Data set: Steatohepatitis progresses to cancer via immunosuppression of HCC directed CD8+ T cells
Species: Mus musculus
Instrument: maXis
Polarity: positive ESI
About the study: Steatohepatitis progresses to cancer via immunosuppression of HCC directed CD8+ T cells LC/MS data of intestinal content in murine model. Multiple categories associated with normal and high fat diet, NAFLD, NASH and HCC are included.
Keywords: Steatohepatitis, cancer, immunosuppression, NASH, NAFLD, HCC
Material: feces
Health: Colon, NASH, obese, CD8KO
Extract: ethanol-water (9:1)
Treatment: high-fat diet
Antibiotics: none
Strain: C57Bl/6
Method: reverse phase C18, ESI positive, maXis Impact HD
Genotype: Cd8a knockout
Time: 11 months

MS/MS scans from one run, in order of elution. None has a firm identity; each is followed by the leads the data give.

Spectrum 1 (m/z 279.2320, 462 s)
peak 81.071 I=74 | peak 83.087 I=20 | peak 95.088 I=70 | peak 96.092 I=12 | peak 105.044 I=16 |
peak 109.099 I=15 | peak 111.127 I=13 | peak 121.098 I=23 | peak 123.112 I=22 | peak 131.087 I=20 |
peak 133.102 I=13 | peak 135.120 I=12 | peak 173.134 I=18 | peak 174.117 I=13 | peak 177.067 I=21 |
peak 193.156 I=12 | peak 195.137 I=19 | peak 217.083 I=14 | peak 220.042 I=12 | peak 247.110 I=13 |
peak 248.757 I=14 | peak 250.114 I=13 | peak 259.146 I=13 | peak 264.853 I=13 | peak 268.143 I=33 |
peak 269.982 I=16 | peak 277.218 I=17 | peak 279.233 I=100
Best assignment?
Composition C18H31O2+; not identified further. Much of the strong signal is not assigned to this ion.

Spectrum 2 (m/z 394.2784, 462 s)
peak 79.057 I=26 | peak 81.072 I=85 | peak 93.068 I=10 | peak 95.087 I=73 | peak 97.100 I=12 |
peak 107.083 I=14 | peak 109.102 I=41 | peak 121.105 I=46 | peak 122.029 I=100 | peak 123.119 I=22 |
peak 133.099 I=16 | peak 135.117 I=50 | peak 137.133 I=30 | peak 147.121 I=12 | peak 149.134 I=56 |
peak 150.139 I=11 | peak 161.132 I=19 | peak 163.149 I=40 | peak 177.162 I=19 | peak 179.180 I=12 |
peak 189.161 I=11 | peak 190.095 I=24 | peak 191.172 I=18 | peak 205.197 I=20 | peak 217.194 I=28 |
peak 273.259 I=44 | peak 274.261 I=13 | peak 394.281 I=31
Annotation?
Likely formula C23H39NO2S ([M+H]+, ion C23H40NO2S+). Class: Prenol lipids. This scan alone may not settle the call.
Peak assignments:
m/z 394.281 precursor
m/z 273.259 C20H33+ (loss of C3H7NO2S)
m/z 179.180 C13H23+
m/z 163.149 C12H19+
m/z 161.132 C12H17+
m/z 149.134 C11H17+
m/z 147.121 C8H19S+
m/z 137.133 C10H17+
m/z 135.117 C10H15+
m/z 122.029 C3H8NO2S+
m/z 109.102 C8H13+
m/z 95.087 C7H11+
Candidates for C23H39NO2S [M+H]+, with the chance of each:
S-geranylgeranyl-cysteine, CC(C)=CCCC(C)=CCCC(C)=CCCC(C)=CCSCC(N)C(=O)O (0.09)
CC(C)=CCCC(C)=CCCC(C)=CCCC(C)=CCNC(CS)C(=O)O (0.05)
none of these (0.86)

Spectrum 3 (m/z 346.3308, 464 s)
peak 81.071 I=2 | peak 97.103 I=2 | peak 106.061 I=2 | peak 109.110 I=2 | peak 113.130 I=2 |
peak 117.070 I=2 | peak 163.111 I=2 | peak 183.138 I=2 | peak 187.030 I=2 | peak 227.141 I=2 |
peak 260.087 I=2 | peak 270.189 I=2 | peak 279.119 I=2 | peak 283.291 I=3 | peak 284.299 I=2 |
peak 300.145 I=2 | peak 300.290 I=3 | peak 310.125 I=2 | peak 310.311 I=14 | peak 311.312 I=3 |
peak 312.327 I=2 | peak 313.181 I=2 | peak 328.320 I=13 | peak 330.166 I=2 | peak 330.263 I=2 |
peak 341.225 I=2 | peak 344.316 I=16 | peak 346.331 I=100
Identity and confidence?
Mass differences fit 2 H2O to 310.311, C2H6O to 300.290. By mass alone: 117.070 C9H9+, 81.071 C6H9+. No confident formula. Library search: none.

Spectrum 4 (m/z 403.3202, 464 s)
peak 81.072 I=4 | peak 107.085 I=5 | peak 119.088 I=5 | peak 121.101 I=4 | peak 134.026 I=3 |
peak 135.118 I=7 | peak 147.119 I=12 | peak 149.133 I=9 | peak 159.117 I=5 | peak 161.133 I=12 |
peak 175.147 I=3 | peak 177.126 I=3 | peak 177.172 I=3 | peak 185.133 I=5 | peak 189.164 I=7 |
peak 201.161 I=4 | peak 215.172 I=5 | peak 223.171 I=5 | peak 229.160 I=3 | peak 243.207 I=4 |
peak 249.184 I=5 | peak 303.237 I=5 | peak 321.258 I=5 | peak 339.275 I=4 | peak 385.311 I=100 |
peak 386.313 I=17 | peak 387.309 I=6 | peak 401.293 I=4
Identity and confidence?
Tentatively CCOC(=O)CCC(C)C1CCC2C3CC(O)C4CC(O)CCC4(C)C3CCC12C or a related isomer (C26H44O4, [M+H-H2O]+). Class: Steroids and steroid derivatives.
Peak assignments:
m/z 385.311 C26H41O2+ (loss of H2O)
m/z 321.258 C24H33+ (loss of C2H10O3)
m/z 223.171 C14H23O2+ (loss of C12H20O)
m/z 189.164 C14H21+
m/z 185.133 C14H17+
m/z 161.133 C12H17+
m/z 159.117 C12H15+
m/z 149.133 C11H17+
m/z 135.118 C10H15+
m/z 107.085 C8H11+
Candidates, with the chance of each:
CCOC(=O)CCC(C)C1CCC2C3CC(O)C4CC(O)CCC4(C)C3CCC12C as [M+H-H2O]+ (0.28)
CCOC(=O)CCC(C)C1CCC2C3CC=C4CC(O)CCC4(C)C3CCC12C as [M+H]+ (0.16)
CCOC(=O)CCC(C)C1CCC2C3C(O)CC4CC(O)CCC4(C)C3CCC12C as [M+H-H2O]+ (0.12)
CCOC(=O)CCC(C)C1CCC2C3CCC4CC(O)CCC4(C)C3CC(O)C12C as [M+H-H2O]+ (0.06)
none of these (0.38)

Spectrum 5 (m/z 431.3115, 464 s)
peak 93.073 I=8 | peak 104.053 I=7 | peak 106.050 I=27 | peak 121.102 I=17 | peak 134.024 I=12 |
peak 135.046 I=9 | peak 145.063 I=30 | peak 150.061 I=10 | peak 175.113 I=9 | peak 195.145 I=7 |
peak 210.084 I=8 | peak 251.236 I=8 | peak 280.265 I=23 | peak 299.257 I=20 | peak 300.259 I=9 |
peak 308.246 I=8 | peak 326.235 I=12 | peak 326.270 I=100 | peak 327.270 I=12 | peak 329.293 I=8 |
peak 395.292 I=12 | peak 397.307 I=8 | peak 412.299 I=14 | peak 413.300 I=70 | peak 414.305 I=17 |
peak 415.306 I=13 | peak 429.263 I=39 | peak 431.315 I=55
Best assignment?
Best ion formula, uncertain: C22H43N2O6+. This scan alone may not settle the call.

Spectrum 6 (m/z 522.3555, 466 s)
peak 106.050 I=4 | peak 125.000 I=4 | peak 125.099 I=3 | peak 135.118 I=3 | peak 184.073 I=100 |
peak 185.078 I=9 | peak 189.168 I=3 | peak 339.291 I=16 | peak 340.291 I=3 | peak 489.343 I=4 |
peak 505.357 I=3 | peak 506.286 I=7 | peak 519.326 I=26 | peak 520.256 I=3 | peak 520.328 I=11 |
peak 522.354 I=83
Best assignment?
Formula candidates: C26H53NO7P+, score 0.79. Top candidate: [M+H]+ of C26H52NO7P. Assuming C26H53NO7P+: peaks explained: 339.291 C21H39O3+, 184.073 C5H15NO4P+. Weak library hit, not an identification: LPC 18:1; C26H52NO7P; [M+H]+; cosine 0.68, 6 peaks.

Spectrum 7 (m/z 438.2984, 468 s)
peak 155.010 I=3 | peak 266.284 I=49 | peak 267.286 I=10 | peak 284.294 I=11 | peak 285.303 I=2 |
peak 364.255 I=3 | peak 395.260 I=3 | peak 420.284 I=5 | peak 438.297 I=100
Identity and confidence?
No confident formula. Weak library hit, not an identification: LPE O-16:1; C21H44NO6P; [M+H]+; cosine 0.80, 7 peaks.

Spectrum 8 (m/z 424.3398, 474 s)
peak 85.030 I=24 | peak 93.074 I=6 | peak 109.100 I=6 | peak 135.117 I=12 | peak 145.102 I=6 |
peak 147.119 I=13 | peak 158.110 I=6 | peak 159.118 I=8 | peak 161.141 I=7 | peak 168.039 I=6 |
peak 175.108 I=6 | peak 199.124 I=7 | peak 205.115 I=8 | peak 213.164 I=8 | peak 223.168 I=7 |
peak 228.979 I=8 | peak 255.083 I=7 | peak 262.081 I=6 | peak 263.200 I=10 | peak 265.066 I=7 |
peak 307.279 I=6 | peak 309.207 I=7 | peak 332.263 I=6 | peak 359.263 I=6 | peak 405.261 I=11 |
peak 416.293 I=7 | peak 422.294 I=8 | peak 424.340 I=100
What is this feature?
By mass alone: 161.141 C6H17N4O+, 159.118 C12H15+, 145.102 C11H13+, 135.117 C10H15+, 85.030 C4H5O2+. No confident formula. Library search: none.

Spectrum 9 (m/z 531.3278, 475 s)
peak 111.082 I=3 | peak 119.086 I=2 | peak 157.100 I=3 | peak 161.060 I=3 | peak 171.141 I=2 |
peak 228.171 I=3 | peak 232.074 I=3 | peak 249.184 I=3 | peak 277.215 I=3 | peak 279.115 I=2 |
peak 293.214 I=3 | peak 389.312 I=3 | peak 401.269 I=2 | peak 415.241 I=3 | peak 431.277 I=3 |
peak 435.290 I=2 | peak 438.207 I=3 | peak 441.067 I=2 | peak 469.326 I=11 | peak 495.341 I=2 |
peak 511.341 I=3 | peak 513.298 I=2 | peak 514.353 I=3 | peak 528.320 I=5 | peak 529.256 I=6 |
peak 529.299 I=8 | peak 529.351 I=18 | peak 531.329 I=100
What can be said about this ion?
Best ion formula, uncertain: C27H49NO7P+. The selected precursor is its M+1 isotope peak.

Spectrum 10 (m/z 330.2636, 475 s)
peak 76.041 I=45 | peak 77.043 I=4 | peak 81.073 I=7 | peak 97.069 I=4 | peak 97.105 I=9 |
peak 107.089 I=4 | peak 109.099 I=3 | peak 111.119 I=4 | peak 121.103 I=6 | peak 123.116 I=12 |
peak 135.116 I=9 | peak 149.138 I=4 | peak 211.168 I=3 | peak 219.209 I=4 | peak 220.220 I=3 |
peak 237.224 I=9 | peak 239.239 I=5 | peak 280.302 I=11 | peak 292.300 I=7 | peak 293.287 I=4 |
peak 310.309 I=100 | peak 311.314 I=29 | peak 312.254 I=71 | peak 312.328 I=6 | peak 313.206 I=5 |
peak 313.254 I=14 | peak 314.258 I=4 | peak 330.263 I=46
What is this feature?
Composition C18H36NO4+; not identified further. This scan alone may not settle the call. Much of the strong signal is not assigned to this ion.

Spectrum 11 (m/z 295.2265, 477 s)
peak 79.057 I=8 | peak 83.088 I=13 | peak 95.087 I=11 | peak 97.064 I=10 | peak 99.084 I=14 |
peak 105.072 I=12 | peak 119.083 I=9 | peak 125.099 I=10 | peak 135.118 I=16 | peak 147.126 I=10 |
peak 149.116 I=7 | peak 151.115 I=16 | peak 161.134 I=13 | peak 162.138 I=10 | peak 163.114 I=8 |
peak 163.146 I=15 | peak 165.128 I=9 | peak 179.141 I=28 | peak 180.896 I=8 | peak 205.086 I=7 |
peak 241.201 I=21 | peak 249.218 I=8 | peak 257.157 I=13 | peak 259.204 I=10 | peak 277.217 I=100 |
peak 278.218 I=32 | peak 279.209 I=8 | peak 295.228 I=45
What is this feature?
Composition C18H31O3+; not identified further.

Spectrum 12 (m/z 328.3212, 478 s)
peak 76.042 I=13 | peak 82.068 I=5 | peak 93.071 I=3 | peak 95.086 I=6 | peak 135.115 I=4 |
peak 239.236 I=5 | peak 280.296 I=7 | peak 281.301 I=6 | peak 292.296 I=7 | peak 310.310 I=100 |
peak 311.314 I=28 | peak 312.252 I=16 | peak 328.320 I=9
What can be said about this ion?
Best ion formula, uncertain: C20H42NO2+.

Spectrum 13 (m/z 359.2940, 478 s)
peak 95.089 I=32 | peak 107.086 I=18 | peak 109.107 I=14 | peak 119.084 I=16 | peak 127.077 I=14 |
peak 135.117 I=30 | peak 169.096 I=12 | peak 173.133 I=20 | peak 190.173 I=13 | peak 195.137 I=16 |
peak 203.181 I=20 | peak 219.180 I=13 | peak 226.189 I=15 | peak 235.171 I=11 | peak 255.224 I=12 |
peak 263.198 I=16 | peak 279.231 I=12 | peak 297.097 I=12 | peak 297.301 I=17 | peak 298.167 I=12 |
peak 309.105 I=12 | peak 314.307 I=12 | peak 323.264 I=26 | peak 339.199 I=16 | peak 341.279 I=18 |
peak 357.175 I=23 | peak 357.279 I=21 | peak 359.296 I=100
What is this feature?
Best ion formula, uncertain: C24H39O2+.

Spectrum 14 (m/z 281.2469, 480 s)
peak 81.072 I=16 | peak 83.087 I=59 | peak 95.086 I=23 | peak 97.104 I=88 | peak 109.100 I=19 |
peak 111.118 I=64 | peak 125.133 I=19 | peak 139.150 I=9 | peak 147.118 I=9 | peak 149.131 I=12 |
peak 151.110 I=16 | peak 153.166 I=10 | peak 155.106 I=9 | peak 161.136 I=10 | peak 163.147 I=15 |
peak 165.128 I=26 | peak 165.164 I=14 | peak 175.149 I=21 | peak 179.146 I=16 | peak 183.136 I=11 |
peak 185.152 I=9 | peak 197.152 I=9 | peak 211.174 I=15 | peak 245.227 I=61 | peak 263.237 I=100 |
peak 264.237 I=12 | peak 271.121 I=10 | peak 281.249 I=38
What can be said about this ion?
Composition C18H33O2+; not identified further. This scan alone may not settle the call.

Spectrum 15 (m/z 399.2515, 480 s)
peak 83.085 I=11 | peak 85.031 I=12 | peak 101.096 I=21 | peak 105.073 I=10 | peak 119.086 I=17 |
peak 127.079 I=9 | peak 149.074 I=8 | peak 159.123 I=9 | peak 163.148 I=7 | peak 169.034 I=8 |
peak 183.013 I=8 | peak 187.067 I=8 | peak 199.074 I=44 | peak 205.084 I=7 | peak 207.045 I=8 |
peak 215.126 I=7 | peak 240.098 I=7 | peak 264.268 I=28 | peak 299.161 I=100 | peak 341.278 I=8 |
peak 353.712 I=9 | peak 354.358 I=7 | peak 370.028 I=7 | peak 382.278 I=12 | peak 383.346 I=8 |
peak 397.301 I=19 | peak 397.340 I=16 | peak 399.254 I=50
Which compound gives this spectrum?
Composition C18H40O7P+; not identified further.

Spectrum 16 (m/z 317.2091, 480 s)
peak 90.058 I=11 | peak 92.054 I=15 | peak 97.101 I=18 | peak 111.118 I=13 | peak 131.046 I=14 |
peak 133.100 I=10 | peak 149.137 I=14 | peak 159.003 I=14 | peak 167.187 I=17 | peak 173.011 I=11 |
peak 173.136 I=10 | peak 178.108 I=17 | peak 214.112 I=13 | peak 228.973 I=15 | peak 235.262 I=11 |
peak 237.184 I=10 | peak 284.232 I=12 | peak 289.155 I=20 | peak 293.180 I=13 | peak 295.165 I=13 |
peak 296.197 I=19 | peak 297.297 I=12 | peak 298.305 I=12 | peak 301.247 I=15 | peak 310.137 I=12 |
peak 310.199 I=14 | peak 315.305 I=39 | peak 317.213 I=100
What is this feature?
By mass alone: 111.118 C8H15+. No confident formula. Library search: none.

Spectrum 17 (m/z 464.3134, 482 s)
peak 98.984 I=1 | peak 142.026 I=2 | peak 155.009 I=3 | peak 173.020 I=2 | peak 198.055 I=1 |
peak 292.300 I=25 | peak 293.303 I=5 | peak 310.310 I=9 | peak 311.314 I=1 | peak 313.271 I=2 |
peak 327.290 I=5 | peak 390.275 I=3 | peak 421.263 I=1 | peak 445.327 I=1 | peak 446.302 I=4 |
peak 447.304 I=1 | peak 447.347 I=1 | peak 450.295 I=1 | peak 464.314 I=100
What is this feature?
Tentatively the lipid LPE O-18:2 (C23H46NO6P, [M+H]+). This scan alone may not settle the call.
Peak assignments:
m/z 464.314 precursor
m/z 327.290 C20H39O3+ (loss of C3H8NO3P)
m/z 292.300 C20H38N+ (loss of C3H9O6P)

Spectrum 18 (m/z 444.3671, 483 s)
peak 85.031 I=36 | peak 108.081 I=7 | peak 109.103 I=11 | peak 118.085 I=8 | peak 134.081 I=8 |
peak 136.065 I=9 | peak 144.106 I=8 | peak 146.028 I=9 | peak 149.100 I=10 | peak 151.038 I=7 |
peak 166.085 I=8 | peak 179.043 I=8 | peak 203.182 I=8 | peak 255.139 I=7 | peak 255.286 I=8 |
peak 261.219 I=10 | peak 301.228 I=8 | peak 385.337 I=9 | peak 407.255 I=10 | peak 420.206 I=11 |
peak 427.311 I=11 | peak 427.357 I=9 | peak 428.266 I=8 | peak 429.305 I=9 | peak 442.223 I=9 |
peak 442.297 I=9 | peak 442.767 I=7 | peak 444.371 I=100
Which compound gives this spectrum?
Best ion formula, uncertain: C25H50NO5+. This scan alone may not settle the call.

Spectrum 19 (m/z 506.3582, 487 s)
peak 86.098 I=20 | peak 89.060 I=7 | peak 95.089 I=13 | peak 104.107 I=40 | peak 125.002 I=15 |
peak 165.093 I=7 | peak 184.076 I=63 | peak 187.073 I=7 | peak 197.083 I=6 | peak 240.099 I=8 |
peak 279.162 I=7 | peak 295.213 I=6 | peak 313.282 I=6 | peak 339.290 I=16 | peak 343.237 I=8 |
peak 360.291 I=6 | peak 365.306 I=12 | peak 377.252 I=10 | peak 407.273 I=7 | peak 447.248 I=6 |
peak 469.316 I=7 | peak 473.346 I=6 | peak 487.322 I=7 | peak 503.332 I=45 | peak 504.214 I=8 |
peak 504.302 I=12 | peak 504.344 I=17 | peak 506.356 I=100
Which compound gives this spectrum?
By mass alone: 165.093 C10H13O2+, 104.107 C5H14NO+, 89.060 C4H9O2+. No confident formula. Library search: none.
